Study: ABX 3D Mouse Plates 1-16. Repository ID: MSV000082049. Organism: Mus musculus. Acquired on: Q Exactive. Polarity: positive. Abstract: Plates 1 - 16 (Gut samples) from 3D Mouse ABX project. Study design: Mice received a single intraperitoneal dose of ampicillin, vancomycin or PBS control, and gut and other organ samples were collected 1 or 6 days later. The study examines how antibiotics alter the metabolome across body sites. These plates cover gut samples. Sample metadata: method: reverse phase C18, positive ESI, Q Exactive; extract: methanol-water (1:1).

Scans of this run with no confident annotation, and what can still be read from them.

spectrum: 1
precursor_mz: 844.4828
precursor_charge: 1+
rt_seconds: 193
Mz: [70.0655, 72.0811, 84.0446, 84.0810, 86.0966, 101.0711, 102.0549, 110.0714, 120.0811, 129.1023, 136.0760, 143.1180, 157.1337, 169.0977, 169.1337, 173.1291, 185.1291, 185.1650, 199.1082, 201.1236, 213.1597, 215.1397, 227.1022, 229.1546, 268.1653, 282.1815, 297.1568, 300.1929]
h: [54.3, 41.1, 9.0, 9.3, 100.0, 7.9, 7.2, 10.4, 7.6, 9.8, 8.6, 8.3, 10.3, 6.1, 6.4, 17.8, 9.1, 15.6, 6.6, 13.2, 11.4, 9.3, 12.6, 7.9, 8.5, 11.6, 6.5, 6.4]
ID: By mass alone: 169.1337 C9H17N2O+, 169.0977 C8H13N2O2+, 157.1337 C8H17N2O+, 143.1180 C7H15N2O+, 136.0760 C8H10NO+, 110.0714 C5H8N3+, 102.0549 C4H8NO2+, 101.0711 C4H9N2O+, 86.0966 C5H12N+, 84.0810 C5H10N+, 84.0446 C4H6NO+, 72.0811 C4H10N+, 70.0655 C4H8N+. Possible markers: 86.0966 (leucine or isoleucine immonium), 70.0655 (proline immonium).

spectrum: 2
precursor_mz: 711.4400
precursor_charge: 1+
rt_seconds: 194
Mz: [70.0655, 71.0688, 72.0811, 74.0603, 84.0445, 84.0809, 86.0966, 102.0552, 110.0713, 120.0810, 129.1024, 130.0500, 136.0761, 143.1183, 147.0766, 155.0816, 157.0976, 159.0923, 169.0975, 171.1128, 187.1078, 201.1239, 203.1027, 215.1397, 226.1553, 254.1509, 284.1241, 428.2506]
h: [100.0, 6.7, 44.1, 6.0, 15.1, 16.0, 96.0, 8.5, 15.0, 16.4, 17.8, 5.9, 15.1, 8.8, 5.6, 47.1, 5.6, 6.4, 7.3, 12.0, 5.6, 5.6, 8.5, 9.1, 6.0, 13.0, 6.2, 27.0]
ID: By mass alone: 171.1128 C8H15N2O2+, 169.0975 C8H13N2O2+, 159.0923 C10H11N2+, 157.0976 C7H13N2O2+, 155.0816 C7H11N2O2+, 147.0766 C5H11N2O3+, 143.1183 C7H15N2O+, 136.0761 C8H10NO+, 130.0500 C5H8NO3+, 110.0713 C5H8N3+, 102.0552 C4H8NO2+, 86.0966 C5H12N+, 84.0809 C5H10N+, 84.0445 C4H6NO+, 74.0603 C3H8NO+, 72.0811 C4H10N+, 70.0655 C4H8N+. Possible markers: 136.0761 (tyrosine immonium), 86.0966 (leucine or isoleucine immonium), 84.0809 (lysine or pipecolate immonium).

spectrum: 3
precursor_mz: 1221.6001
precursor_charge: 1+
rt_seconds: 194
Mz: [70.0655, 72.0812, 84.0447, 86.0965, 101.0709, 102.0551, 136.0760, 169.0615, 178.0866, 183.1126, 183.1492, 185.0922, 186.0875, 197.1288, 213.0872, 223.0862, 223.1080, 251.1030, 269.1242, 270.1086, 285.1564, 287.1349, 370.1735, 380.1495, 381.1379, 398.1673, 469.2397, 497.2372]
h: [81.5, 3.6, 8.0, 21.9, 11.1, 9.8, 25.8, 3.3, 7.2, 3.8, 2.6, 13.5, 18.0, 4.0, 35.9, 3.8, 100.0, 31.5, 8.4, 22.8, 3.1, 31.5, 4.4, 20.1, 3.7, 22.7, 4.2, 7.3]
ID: By mass alone: 136.0760 C8H10NO+, 102.0551 C4H8NO2+, 101.0709 C4H9N2O+, 86.0965 C5H12N+, 84.0447 C4H6NO+, 70.0655 C4H8N+. Possible markers: 136.0760 (tyrosine immonium), 86.0965 (leucine or isoleucine immonium), 70.0655 (proline immonium).
